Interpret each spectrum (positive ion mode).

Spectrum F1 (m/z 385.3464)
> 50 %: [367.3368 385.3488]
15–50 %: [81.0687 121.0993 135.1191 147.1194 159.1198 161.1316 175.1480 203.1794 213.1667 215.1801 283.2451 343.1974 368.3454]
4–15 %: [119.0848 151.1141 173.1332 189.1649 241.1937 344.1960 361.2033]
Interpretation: Ion formula C27H45O+; adduct and structure open. Elutes at 398 s.

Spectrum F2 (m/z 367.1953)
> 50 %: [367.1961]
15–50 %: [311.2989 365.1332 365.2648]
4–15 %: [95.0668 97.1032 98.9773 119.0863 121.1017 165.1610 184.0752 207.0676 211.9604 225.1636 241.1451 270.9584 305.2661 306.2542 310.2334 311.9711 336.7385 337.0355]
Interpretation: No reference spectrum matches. Formula: undetermined. Small ions: 121.1017 C9H13+, 119.0863 C9H11+. Elutes at 391 s.

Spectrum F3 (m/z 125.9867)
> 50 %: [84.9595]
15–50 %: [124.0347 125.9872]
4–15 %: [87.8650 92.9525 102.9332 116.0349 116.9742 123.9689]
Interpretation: Likely inorganic or metal-containing ion. A better scan would help confirm this. (p = 0.64). Elutes at 366 s.

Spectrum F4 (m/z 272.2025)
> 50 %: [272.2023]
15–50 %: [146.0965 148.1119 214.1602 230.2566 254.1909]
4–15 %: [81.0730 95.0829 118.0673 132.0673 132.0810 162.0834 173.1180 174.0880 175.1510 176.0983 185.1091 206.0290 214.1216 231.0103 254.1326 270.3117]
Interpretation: Tentative composition C18H26NO+. A better scan would help confirm this. Elutes at 371 s.

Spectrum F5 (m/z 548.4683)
> 50 %: [548.4686 [C34H62NO4+ precursor]]
15–50 %: [219.1754 [C15H23O+] 270.2810 [C17H36NO+]]
4–15 %: [184.0746 220.1827 [C15H24O+•] 271.2821 546.4568]
≤ 4 %: [104.1102 142.1142 203.1425 [C14H19O+] 272.2943 [C17H38NO+] 348.0181 358.7161 367.1821 403.4003 466.9789 478.2870 478.6978 523.9426 533.7198 537.9775 540.5221]
Interpretation: Tentative composition C34H62NO4+. (p = 0.53). Elutes at 374 s.

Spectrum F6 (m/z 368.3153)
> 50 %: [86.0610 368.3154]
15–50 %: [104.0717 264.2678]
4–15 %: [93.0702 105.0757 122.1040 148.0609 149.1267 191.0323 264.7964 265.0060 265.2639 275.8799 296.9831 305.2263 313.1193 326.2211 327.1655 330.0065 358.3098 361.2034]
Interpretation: A weak lead: FA 18:1 amide of gamma-aminobutyric acid, C22H41NO3, [M+H]+. Elutes at 366 s.

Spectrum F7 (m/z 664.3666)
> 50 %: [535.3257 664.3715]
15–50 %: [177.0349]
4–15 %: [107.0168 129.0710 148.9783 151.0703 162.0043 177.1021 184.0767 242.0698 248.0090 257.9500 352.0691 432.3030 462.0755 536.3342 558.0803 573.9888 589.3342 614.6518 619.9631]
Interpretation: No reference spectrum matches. Formula: undetermined. Neutral losses: C2H5NO2 to 589.3342, C5H7NO3 to 535.3257. Small ions: 129.0710 C10H9+. Elutes at 384 s.

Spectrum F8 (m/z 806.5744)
> 50 %: [184.0740 [C5H15NO4P+]]
15–50 %: [806.5685 [C46H81NO8P+ precursor]]
4–15 %: [625.5218]
≤ 4 %: [125.0019 184.0265 550.3529 603.5314 710.5868]
Interpretation: Likely the lipid PC 38:6 (C46H80NO8P, [M+H]+). (p = 0.74). Elutes at 383 s.

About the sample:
Organism or sample type: Mus musculus
Instrument: Bruker impact HD (Q-TOF)
Preparation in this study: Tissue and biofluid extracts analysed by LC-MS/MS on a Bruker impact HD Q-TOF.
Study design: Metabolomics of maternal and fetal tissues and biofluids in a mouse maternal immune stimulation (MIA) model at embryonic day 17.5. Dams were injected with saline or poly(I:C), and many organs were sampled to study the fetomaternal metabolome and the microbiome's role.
Treatment: poly(I:C) (maternal immune stimulation)
Material: maternal brain
Time: embryonic day 17.5
Dataset: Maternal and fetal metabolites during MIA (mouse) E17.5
Keywords: Microbiome, pregnancy, fetomaternal
